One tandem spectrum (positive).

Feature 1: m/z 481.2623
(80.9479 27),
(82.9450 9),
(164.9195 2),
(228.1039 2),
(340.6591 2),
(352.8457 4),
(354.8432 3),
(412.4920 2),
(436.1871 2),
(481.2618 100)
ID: Composition C20H42NaO11+; not identified further. This ion alone may not settle the call. Eluted at 0.2 min.

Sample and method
Source given for the study: environmental samples
Acquired on: Q Exactive
Preparation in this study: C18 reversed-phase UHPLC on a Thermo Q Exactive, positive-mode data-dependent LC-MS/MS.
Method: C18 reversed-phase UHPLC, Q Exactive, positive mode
Data set: EMP 500 Metabolomics
Keywords: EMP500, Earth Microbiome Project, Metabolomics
